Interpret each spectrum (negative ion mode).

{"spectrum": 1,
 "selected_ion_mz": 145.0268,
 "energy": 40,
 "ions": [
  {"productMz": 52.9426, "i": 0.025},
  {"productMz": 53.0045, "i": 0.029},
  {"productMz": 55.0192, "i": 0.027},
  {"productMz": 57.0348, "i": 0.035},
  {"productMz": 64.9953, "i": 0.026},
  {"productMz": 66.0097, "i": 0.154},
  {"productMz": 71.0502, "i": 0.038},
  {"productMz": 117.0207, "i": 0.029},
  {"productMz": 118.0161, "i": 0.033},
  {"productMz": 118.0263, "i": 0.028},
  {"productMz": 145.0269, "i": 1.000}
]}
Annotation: Composition C5HN6-; not identified further. This scan alone may not settle the call. Retention 156 s.

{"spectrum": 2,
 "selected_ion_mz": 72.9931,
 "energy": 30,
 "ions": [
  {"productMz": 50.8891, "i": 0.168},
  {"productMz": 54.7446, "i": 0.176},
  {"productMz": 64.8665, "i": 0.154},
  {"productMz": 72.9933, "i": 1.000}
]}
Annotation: Composition C2HO3-; not identified further. This ion alone may not settle the call. The spectrum may be mixed. Retention 157 s.

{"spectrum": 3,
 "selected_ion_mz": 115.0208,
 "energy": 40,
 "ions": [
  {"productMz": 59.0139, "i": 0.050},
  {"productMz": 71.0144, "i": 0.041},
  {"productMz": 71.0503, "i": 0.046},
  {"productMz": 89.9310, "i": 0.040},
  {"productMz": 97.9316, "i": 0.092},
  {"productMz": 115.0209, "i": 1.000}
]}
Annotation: Reads as inorganic or metal-containing ion. This scan alone may not settle the call. Retention 157 s.

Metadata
MS platform: Thermo Orbitrap Exploris 120
Run details: run type: pooled QC; material: Colon; chromatography: HILIC; Premier ZHILIC column (2.1 × 100 mm, 1.7 μm)
Project: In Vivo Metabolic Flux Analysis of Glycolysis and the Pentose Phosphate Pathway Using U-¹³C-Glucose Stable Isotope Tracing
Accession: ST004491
